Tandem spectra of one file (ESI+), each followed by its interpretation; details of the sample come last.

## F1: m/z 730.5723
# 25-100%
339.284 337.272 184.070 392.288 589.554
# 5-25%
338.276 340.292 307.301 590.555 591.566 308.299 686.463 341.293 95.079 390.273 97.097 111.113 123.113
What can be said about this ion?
Composition C41H81NO7P+; not identified further. This scan alone may not settle the call. Elutes at 8.7 min.

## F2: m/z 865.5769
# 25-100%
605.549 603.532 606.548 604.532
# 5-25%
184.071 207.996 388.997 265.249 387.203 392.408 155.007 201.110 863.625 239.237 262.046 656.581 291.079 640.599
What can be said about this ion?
Likely formula C45H85O13P ([M+H]+, ion C45H86O13P+). Likely class: Glycerophospholipids. Estimated probability 0.75. Elutes at 8.7 min.
Peaks: 201.110 = C10H17O4+; 239.237 = C16H31O+; 387.203 = C19H31O8+; 603.532 = C39H71O4+; 605.549 = C39H73O4+

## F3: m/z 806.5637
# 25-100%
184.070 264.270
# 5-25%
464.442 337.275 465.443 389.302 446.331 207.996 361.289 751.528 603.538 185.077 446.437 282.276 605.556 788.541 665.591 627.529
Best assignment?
Tentative composition C46H81NO8P+. Likely class: Glycerophospholipids. Estimated probability 0.75. Elutes at 8.8 min.
Peaks: 264.270 = C18H34N+; 282.276 = C18H36NO+; 337.275 = C21H37O3+; 389.302 = C25H41O3+; 446.437 = C30H56NO+; 464.442 = C30H58NO2+; 465.443 = C34H57+; 603.538 = C39H71O4+; 751.528 = C43H76O8P+

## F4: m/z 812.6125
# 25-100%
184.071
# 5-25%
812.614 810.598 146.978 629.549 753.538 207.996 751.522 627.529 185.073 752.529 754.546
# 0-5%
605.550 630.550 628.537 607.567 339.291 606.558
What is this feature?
Tentative composition C44H88NNaO8P+. Likely class: Glycerophospholipids. Another ion of the same compound would help confirm this. Estimated probability 0.89. Elutes at 8.9 min.
Peaks: 753.538 = C41H79NaO8P+; 812.614 = precursor

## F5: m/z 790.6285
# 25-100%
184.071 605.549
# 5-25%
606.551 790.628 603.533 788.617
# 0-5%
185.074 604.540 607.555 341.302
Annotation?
Composition C44H89NO8P+; not identified further. Elutes at 8.9 min.

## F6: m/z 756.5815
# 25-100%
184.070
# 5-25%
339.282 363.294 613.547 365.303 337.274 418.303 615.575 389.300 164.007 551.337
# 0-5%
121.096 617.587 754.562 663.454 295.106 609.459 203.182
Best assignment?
Tentative composition C43H81NO7P+. The selected precursor is its M+2 isotope peak. Elutes at 8.9 min.

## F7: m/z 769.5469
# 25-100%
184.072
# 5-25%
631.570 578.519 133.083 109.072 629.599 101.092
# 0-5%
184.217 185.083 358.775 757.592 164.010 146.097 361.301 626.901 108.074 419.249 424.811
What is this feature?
Likely formula C42H74NO8P ([M+NH4]+, ion C42H78N2O8P+). Estimated probability 0.75. Elutes at 9.3 min.
Peaks: 146.097 = C10H12N+; 164.010 = C4H7NO4P+; 629.599 = C41H77N2O2+

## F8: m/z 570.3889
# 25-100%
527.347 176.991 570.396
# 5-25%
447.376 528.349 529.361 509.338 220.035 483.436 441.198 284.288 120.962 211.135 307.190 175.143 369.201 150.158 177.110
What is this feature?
A weak lead: LPE O-24:2, C29H58NO6P, [M+Na]+. This scan alone may not settle the call. Estimated probability 0.64. Elutes at 9.3 min.
Peaks: 176.991 = C3H7NaO5P+; 447.376 = C27H52NaO3+; 509.338 = C27H51NaO5P+; 527.347 = C27H53NaO6P+

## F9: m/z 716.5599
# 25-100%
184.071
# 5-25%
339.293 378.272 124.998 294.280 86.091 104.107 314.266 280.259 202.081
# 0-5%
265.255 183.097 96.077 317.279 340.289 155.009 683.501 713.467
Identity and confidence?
Likely formula C40H78NO7P ([M+H]+, ion C40H79NO7P+). Likely class: Glycerophospholipids. Estimated probability 0.95. Elutes at 9.4 min.
Peaks: 104.107 = C5H14NO+; 124.998 = C2H6O4P+; 202.081 = C5H17NO5P+; 294.280 = C19H36NO+; 314.266 = C18H36NO3+

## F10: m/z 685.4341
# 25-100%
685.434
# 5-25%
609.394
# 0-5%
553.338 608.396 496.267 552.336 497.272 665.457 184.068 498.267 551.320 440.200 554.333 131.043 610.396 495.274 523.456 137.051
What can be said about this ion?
Tentative composition C42H63NaO4P+. Another ion of the same compound would help confirm this. Elutes at 9.5 min.

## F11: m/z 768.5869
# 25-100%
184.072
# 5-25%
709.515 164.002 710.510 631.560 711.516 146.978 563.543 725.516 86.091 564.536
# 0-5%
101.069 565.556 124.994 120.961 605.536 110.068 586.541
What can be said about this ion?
A weak lead: PC O-36:4, C44H82NO7P, [M+H]+. This scan alone may not settle the call. Estimated probability 0.68. Elutes at 9.6 min.
Peaks: 564.536 = C36H70NO3+; 709.515 = C41H74O7P+; 710.510 = C40H73NO7P+

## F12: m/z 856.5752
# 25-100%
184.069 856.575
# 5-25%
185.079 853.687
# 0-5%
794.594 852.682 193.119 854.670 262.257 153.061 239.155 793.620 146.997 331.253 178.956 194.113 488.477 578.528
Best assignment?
Tentative composition C50H83NO8P+. This scan alone may not settle the call. Elutes at 9.6 min.

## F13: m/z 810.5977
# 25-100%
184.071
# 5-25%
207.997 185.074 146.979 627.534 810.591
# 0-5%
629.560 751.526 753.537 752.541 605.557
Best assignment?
Likely formula C46H84NO8P ([M+H]+, ion C46H85NO8P+). Likely class: Glycerophospholipids. This scan alone may not settle the call. Estimated probability 0.76. Elutes at 9.8 min.
Peaks: 627.534 = C41H71O4+; 810.591 = precursor

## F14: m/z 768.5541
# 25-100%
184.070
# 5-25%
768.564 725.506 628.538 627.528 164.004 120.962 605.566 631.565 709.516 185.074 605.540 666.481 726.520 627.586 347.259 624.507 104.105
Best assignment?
Tentative composition C43H79NO8P+. Elutes at 9.9 min.

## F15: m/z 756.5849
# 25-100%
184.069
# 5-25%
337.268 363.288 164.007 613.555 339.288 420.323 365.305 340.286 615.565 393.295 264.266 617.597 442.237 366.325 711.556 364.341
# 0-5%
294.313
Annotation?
Tentative composition C43H83NO7P+. This scan alone may not settle the call. Elutes at 10.0 min.

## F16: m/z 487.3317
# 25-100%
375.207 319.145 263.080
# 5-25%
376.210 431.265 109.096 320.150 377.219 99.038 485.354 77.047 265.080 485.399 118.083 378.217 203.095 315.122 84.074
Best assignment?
Likely formula C30H47O3P ([M+H]+, ion C30H48O3P+). Likely class: Benzene and substituted derivatives. This scan alone may not settle the call. Estimated probability 0.76. Elutes at 10.0 min.
Ranked candidates for C30H47O3P [M+H]+: CCP(=O)(Oc1ccc(C(C)(C)C)cc1C(C)(C)C)Oc1ccc(C(C)(C)C)cc1C(C)(C)C (in silico): 0.10; bis(2,4-ditert-butylphenyl) ethyl phosphite, CCOP(Oc1ccc(C(C)(C)C)cc1C(C)(C)C)Oc1ccc(C(C)(C)C)cc1C(C)(C)C: 0.04; bis(2,4-ditert-butyl-6-methylphenyl) hydrogen phosphite, Cc1cc(C(C)(C)C)cc(C(C)(C)C)c1OP(O)Oc1c(C)cc(C(C)(C)C)cc1C(C)(C)C: 0.03; not listed: 0.83
Peaks: 263.080 = C14H16O3P+; 319.145 = C18H24O3P+; 375.207 = C22H32O3P+

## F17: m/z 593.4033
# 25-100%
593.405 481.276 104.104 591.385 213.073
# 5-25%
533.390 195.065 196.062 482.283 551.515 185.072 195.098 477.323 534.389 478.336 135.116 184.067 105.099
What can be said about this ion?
Tentative composition C32H58NaO8+. This scan alone may not settle the call. Elutes at 10.1 min.

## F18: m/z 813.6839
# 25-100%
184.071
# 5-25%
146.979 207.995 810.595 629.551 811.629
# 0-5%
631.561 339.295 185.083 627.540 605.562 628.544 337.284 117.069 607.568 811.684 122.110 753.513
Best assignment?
Tentative composition C47H94N2O6P+. Some main peaks are unassigned, so the spectrum may be mixed. Elutes at 10.2 min.

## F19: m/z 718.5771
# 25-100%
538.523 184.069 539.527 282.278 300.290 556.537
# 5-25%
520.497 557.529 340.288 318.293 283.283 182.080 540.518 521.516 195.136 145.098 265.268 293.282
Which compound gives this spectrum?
Tentative composition C40H80NO9+. Elutes at 10.4 min.

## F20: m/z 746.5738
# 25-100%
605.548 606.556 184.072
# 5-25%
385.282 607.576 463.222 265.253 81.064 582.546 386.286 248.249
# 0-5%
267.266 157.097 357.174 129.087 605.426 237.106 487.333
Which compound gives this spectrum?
Tentative composition C41H81NO8P+. Likely class: Glycerophospholipids. Estimated probability 0.86. Elutes at 10.6 min.
Peaks: 265.253 = C18H33O+; 267.266 = C18H35O+; 582.546 = C36H72NO4+; 605.548 = C39H73O4+; 606.556 = C35H77NO4P+

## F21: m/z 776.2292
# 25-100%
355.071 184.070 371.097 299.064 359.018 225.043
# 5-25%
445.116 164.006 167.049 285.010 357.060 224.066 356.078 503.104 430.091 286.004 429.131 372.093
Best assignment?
Reads as siloxane background ion. This scan alone may not settle the call. Estimated probability 0.93. Elutes at 10.7 min.

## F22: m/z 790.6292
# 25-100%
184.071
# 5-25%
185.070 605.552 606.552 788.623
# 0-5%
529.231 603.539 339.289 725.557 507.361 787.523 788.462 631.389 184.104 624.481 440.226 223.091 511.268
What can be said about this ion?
Composition C44H89NO8P+; not identified further. Elutes at 11.0 min.

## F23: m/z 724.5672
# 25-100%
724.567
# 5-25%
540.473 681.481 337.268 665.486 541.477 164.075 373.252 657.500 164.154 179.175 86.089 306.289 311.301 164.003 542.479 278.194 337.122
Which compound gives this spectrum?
Tentative composition C42H78NO8+. This scan alone may not settle the call. Elutes at 11.2 min.

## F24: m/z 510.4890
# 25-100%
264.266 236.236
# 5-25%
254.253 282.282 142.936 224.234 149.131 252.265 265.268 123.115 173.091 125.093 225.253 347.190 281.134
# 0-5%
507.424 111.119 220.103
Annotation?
A weak lead: Cer 32:1;O2, C32H63NO3, [M+H]+. Estimated probability 0.58. Elutes at 11.3 min.
Peaks: 149.131 = C11H17+; 236.236 = C16H30N+; 264.266 = C18H34N+

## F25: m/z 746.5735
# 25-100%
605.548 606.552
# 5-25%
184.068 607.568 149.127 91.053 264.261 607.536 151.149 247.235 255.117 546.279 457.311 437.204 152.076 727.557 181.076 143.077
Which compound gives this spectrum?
Tentative composition C41H81NO8P+. Likely class: Glycerophospholipids. Estimated probability 0.75. Elutes at 11.8 min.
Peaks: 91.053 = C7H7+; 151.149 = C11H19+; 255.117 = C20H15+; 605.548 = C39H73O4+; 607.536 = C35H76O5P+; 607.568 = C39H75O4+

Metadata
Organism: Homo sapiens
MS platform: maXis
Extract: ethyl acetate and methanol
Method: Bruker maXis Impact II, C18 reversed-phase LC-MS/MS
Material: sputum
Clinical group: cystic fibrosis
Title: Longitudinal CF Sputum Samples
